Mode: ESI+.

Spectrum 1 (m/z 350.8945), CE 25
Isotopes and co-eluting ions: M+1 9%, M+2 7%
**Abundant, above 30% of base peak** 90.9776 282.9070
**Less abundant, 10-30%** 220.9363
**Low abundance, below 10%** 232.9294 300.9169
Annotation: Likely inorganic or metal-containing ion. Elutes at 21.3 min.

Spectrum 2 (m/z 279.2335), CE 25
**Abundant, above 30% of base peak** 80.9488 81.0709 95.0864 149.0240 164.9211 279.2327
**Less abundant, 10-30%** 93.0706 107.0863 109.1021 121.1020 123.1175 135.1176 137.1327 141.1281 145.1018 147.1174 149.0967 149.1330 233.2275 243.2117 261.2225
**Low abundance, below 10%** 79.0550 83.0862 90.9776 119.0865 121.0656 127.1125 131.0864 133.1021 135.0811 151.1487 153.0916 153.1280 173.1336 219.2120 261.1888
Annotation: Ion formula C18H31O2+; adduct and structure open. The spectrum may be mixed. Elutes at 21.2 min.
Assigned peaks: 279.2327 = C18H31O2+ (precursor); 233.2275 = C17H29+ (CH2O2 lost); 219.2120 = C16H27+ (C2H4O2 lost); 153.1280 = C10H17O+; 153.0916 = C9H13O2+; 151.1487 = C11H19+; 149.1330 = C11H17+; 149.0967 = C10H13O+; 147.1174 = C11H15+; 145.1018 = C11H13+; 141.1281 = C9H17O+; 137.1327 = C10H17+; 135.1176 = C10H15+; 135.0811 = C9H11O+; 133.1021 = C10H13+; 131.0864 = C10H11+; 127.1125 = C8H15O+; 123.1175 = C9H15+; 121.1020 = C9H13+; 121.0656 = C8H9O+; 119.0865 = C9H11+; 109.1021 = C8H13+; 107.0863 = C8H11+; 95.0864 = C7H11+; 93.0706 = C7H9+; 83.0862 = C6H11+; 81.0709 = C6H9+; 79.0550 = C6H7+

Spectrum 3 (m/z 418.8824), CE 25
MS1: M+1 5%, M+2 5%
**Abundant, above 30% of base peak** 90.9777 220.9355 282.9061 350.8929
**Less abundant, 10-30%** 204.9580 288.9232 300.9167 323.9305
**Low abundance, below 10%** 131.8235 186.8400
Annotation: Likely inorganic or metal-containing ion. Elutes at 21.2 min.

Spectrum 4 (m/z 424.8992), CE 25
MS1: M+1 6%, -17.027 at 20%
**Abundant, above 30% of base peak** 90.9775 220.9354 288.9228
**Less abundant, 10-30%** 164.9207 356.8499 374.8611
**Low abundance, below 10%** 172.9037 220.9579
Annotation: Likely inorganic or metal-containing ion. This scan alone may not settle the call. Elutes at 21.3 min.

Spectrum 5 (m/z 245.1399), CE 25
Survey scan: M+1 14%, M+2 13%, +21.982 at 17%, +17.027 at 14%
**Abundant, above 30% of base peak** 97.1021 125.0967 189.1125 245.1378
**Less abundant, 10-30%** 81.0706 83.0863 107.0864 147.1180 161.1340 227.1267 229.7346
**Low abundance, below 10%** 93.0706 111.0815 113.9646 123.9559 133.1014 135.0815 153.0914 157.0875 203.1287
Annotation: Losses from the precursor: C6H10O5 to 83.0863. Low-mass fragments fit 157.0875 C8H13O3+, 111.0815 C7H11O+, 107.0864 C8H11+, 97.1021 C7H13+, 93.0706 C7H9+, 83.0863 C6H11+, 81.0706 C6H9+. Elutes at 21.2 min.

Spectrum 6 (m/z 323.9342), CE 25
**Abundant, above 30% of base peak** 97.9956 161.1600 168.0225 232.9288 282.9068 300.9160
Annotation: Likely inorganic or metal-containing ion. This scan alone may not settle the call. Elutes at 21.2 min.

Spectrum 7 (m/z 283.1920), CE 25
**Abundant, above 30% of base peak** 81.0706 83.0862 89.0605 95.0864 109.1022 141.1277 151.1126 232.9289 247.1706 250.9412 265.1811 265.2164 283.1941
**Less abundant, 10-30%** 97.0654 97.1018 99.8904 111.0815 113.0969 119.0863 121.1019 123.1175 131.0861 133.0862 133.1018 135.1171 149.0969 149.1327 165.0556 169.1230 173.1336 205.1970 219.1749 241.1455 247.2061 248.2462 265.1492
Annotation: C16H27O4+; most likely C16H26O4 as [M+H]+. No structure assigned. The spectrum may be mixed. Elutes at 21.2 min.
Assigned peaks: 283.1941 = C16H27O4+ (precursor); 265.1811 = C16H25O3+ (H2O lost); 247.1706 = C16H23O2+ (2 H2O lost); 241.1455 = C13H21O4+ (C3H6 lost); 205.1970 = C15H25+ (CH2O4 lost); 173.1336 = C13H17+; 169.1230 = C10H17O2+; 151.1126 = C10H15O+; 149.0969 = C10H13O+; 141.1277 = C9H17O+; 135.1171 = C10H15+; 133.1018 = C10H13+; 131.0861 = C10H11+; 123.1175 = C9H15+; 121.1019 = C9H13+; 119.0863 = C9H11+; 113.0969 = C7H13O+; 111.0815 = C7H11O+; 109.1022 = C8H13+; 97.1018 = C7H13+; 97.0654 = C6H9O+; 95.0864 = C7H11+; 83.0862 = C6H11+; 81.0706 = C6H9+

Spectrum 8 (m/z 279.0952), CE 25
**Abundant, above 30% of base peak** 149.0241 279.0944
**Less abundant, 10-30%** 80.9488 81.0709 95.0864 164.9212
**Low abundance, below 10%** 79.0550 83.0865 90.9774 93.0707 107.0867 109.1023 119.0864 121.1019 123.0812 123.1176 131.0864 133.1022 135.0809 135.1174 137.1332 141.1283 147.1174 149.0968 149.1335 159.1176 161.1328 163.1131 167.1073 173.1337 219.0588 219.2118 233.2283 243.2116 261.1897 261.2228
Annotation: Ion formula probably C18H16OP+. This scan alone may not settle the call. The spectrum may be mixed. Elutes at 21.2 min.

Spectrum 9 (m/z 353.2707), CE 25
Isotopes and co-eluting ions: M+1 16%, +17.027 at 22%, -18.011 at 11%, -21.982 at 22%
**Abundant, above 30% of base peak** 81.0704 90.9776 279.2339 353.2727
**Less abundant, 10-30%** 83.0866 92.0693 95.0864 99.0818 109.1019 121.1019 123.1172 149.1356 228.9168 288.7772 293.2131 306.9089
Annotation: Ion formula C21H37O4+; adduct and structure open. Elutes at 21.2 min.
Assigned peaks: 353.2727 = C21H37O4+ (precursor); 293.2131 = C18H29O3+ (C3H8O lost); 279.2339 = C18H31O2+ (C3H6O2 lost); 123.1172 = C9H15+; 121.1019 = C9H13+; 109.1019 = C8H13+; 99.0818 = C6H11O+; 95.0864 = C7H11+; 83.0866 = C6H11+; 81.0704 = C6H9+

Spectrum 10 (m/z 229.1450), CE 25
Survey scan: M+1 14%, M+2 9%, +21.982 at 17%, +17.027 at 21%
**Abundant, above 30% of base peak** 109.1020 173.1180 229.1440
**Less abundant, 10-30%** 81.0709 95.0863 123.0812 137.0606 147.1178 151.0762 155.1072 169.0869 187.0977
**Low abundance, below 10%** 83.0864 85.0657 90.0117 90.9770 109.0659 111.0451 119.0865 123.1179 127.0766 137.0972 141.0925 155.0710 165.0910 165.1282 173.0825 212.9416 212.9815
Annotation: C12H21O4+; most likely C12H20O4 as [M+H]+. No structure assigned. Elutes at 21.2 min.
Assigned peaks: 229.1440 = C12H21O4+ (precursor); 187.0977 = C9H15O4+ (C3H6 lost); 173.1180 = C9H17O3+ (C3H4O lost); 173.0825 = C8H13O4+ (C4H8 lost); 169.0869 = C9H13O3+ (C3H8O lost); 165.1282 = C11H17O+ (CH2O2 + H2O lost); 155.1072 = C9H15O2+ (C3H6O2 lost); 155.0710 = C8H11O3+ (C4H10O lost); 151.0762 = C9H11O2+ (C3H10O2 lost); 147.1178 = C11H15+ (CH6O4 lost); 141.0925 = C8H13O2+ (C4H8O2 lost); 137.0972 = C9H13O+ (C3H8O3 lost); 127.0766 = C7H11O2+; 123.1179 = C9H15+; 123.0812 = C8H11O+; 119.0865 = C9H11+; 111.0451 = C6H7O2+; 109.1020 = C8H13+; 109.0659 = C7H9O+; 95.0863 = C7H11+; 85.0657 = C5H9O+; 83.0864 = C6H11+; 81.0709 = C6H9+

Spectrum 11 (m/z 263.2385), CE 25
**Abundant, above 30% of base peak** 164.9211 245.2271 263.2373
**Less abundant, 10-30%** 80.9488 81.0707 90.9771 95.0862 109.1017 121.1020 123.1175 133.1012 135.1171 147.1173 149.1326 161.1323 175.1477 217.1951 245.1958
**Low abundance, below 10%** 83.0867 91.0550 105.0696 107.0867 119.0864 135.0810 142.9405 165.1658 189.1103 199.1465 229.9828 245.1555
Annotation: Low-mass fragments fit 123.1175 C9H15+, 121.1020 C9H13+, 119.0864 C9H11+, 109.1017 C8H13+, 107.0867 C8H11+, 95.0862 C7H11+, 91.0550 C7H7+, 83.0867 C6H11+, 81.0707 C6H9+. The spectrum may be mixed. Elutes at 21.3 min.

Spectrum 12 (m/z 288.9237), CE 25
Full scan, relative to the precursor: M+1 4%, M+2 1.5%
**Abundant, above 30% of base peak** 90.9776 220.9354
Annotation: Likely inorganic or metal-containing ion. Elutes at 21.2 min.

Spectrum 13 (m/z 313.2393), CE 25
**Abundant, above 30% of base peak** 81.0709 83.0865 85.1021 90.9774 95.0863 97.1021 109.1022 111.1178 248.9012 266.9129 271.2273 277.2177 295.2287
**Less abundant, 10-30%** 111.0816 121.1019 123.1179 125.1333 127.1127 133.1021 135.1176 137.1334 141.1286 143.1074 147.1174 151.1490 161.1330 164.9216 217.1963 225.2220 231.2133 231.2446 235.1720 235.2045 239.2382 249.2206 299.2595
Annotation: Ion formula C18H33O4+; adduct and structure open. The spectrum may be mixed. Elutes at 21.2 min.
Assigned peaks: 295.2287 = C18H31O3+ (H2O lost); 277.2177 = C18H29O2+ (2 H2O lost); 239.2382 = C16H31O+ (C2H2O3 lost); 235.1720 = C15H23O2+ (C3H10O2 lost); 231.2133 = C17H27+ (CH6O4 lost); 217.1963 = C16H25+ (C2H8O4 lost); 161.1330 = C12H17+; 151.1490 = C11H19+; 147.1174 = C11H15+; 143.1074 = C8H15O2+; 141.1286 = C9H17O+; 137.1334 = C10H17+; 135.1176 = C10H15+; 133.1021 = C10H13+; 127.1127 = C8H15O+; 125.1333 = C9H17+; 123.1179 = C9H15+; 121.1019 = C9H13+; 111.1178 = C8H15+; 111.0816 = C7H11O+; 109.1022 = C8H13+; 97.1021 = C7H13+; 95.0863 = C7H11+; 85.1021 = C6H13+; 83.0865 = C6H11+; 81.0709 = C6H9+

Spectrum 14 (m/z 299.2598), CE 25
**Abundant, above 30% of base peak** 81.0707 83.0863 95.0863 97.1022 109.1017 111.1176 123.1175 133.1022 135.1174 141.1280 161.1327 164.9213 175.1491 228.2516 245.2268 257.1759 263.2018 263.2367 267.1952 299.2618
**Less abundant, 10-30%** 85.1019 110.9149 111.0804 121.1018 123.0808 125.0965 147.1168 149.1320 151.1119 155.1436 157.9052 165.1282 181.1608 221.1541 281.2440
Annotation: C18H35O3+; most likely C18H34O3 as [M+H]+. No structure assigned. The spectrum may be mixed. Elutes at 21.2 min.
Assigned peaks: 299.2618 = C18H35O3+ (precursor); 181.1608 = C12H21O+; 155.1436 = C10H19O+; 141.1280 = C9H17O+; 135.1174 = C10H15+; 133.1022 = C10H13+; 125.0965 = C8H13O+; 123.1175 = C9H15+; 123.0808 = C8H11O+; 121.1018 = C9H13+; 111.1176 = C8H15+; 109.1017 = C8H13+; 97.1022 = C7H13+; 95.0863 = C7H11+; 85.1019 = C6H13+; 83.0863 = C6H11+; 81.0707 = C6H9+
Chance of each structure for C18H34O3 [M+H]+: FA 18:1+1O, CCCCCCCCC1OC1CCCCCCCC(=O)O (15%); 10-Oxooctadecanoic acid, CCCCCCCCC(=O)CCCCCCCCC(=O)O (5%); 12-Oxooctadecanoic acid, CCCCCCC(=O)CCCCCCCCCCC(=O)O (4%); not listed (76%)

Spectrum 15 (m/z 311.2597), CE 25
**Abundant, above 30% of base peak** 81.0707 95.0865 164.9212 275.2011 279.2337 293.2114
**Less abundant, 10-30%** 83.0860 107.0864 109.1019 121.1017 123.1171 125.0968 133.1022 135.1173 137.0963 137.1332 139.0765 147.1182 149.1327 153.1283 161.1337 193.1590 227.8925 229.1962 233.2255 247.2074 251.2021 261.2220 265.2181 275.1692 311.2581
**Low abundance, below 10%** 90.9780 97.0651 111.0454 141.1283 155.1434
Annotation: Losses from the precursor: CH4O to 279.2337. Low-mass fragments fit 153.1283 C10H17O+, 141.1283 C9H17O+, 137.1332 C10H17+, 125.0968 C8H13O+, 121.1017 C9H13+, 111.0454 C6H7O2+, 109.1019 C8H13+, 107.0864 C8H11+, 95.0865 C7H11+, 83.0860 C6H11+, 81.0707 C6H9+. The spectrum may be mixed. Elutes at 21.3 min.

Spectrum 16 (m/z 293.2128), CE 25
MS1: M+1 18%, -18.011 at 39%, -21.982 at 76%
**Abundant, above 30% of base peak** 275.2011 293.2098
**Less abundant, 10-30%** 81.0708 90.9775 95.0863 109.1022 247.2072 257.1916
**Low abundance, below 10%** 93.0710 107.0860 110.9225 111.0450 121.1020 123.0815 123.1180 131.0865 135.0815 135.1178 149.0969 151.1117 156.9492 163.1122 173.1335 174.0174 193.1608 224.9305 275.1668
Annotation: Losses from the precursor: 2 H2O to 257.1916, CH2O2 to 247.2072. Low-mass fragments fit 173.1335 C13H17+, 135.1178 C10H15+, 135.0815 C9H11O+, 131.0865 C10H11+, 123.1180 C9H15+, 123.0815 C8H11O+, 121.1020 C9H13+, 111.0450 C6H7O2+, 109.1022 C8H13+, 107.0860 C8H11+, 95.0863 C7H11+, 93.0710 C7H9+, 81.0708 C6H9+. Elutes at 21.2 min.

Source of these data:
Species: Mus musculus
Mass spectrometer: Thermo Q Exactive Plus Orbitrap
Material: liver
Method: positive mode, reversed phase C18
Time: 16 weeks
Treatment: normal diet
Genotype: LBP overexpression knock-in (LBP KI/KI)
Sample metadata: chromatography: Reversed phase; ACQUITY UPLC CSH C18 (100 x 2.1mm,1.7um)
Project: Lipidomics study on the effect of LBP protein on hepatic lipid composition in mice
